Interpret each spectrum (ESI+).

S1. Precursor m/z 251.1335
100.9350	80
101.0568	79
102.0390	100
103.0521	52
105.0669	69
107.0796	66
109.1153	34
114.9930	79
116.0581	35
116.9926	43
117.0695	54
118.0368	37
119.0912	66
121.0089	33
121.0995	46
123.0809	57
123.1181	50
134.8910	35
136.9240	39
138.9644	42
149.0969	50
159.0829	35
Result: Losses from the precursor: C5H8O4 to 119.0912. It comes off at 1187 s.

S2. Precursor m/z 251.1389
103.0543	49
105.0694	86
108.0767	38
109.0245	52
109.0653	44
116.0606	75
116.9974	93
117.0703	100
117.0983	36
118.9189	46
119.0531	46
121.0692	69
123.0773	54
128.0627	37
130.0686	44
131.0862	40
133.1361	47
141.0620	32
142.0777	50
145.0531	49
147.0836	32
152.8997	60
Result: Likely formula C13H18N2O3 ([M+H]+, ion C13H19N2O3+). Some main peaks are unassigned, so the spectrum may be mixed. It comes off at 1189 s.

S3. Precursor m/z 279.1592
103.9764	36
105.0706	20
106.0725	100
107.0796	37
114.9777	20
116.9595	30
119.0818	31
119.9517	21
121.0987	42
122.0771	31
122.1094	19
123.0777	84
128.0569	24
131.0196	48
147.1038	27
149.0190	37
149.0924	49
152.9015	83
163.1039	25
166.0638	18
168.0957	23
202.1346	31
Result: Ion formula probably C16H23O4+. Some main peaks are unassigned, so the spectrum may be mixed. It comes off at 1196 s.

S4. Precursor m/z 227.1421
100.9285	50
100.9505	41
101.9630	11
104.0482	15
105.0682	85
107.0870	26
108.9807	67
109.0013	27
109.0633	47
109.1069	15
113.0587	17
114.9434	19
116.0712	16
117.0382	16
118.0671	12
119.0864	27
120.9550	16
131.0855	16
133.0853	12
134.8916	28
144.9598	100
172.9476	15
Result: Small ions: 131.0855 C10H11+, 119.0864 C9H11+. It comes off at 1222 s.

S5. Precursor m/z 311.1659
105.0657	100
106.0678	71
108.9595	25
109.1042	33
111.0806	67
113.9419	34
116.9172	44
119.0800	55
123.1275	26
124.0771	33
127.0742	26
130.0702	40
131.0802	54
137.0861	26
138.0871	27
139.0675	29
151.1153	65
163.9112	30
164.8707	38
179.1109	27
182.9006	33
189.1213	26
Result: Small ions: 111.0806 C7H11O+, 105.0657 C3H9N2O2+. It comes off at 1237 s.

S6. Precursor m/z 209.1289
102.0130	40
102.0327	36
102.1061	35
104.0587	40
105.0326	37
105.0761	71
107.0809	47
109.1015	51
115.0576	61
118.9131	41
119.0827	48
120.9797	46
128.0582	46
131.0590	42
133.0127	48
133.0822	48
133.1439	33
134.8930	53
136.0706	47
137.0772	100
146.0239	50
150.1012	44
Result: Small ions: 109.1015 C8H13+. It comes off at 1245 s.

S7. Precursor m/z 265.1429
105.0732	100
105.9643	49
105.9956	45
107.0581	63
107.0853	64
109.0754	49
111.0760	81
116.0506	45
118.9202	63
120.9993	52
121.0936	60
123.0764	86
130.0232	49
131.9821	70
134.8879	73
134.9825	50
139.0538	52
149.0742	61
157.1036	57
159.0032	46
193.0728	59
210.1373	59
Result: Ion formula probably C15H21O4+. Some main peaks are unassigned, so the spectrum may be mixed. It comes off at 1253 s.

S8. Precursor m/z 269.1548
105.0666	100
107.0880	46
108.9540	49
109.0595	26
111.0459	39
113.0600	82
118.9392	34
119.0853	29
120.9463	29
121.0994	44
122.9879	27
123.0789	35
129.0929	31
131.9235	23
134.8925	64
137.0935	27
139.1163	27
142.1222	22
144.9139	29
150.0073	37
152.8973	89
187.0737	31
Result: Small ions: 119.0853 C9H11+, 113.0600 C6H9O2+. It comes off at 1267 s.

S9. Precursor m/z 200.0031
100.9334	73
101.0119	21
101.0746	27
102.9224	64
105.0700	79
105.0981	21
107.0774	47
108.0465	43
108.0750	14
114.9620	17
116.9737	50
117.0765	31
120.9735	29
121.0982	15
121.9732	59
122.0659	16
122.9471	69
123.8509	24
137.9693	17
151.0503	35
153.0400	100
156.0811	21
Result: Unassigned. It comes off at 1281 s.

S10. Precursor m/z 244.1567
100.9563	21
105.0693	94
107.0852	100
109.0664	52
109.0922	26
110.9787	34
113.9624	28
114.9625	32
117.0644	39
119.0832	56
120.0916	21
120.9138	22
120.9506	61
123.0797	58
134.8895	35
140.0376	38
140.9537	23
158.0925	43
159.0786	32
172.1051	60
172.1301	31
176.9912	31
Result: Small ions: 107.0852 C8H11+. It comes off at 1282 s.

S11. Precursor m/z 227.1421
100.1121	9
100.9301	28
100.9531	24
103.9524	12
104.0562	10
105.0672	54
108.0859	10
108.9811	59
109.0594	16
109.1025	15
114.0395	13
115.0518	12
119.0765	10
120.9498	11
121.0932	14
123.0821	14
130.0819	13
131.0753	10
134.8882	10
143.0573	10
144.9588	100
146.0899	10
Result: Unassigned. It comes off at 1289 s.

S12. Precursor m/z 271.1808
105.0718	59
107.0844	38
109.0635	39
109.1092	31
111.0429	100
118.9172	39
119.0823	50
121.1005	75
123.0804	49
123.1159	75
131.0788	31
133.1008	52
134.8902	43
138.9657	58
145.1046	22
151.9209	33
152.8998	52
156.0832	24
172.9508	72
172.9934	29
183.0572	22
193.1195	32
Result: Small ions: 133.1008 C10H13+, 121.1005 C9H13+. It comes off at 1309 s.

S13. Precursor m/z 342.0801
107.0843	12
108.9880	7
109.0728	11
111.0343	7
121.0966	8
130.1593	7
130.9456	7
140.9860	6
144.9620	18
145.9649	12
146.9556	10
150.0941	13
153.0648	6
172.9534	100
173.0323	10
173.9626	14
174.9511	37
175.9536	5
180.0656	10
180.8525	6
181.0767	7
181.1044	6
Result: Small ions: 130.1593 C8H20N+, 121.0966 C4H13N2O2+. It comes off at 1331 s.

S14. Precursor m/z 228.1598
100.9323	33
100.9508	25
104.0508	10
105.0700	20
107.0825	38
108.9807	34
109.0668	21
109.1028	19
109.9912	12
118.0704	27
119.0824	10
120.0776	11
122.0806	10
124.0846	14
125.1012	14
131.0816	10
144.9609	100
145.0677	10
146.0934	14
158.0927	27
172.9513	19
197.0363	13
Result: Ion formula probably C12H22NO3+. Some main peaks are unassigned, so the spectrum may be mixed. It comes off at 1354 s.

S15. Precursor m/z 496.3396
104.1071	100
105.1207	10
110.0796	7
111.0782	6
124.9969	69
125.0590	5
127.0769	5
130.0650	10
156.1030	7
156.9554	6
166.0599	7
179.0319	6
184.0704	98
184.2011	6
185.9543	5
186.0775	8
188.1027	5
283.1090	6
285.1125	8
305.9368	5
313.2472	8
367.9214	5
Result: Ion formula C24H51NO7P+; adduct and structure open. It comes off at 1365 s.

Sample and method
Listed for the study as a whole: rat, mouse
Mass spectrometer: 6530 QTOF/MS
Preparation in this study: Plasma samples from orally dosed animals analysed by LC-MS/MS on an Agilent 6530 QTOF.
Material: plasma
Project: sildenafil oral dosing in vivo data at rat, mouse
Tags: sildenafil, in vivo, oral dosing, rat, mouse
Accession: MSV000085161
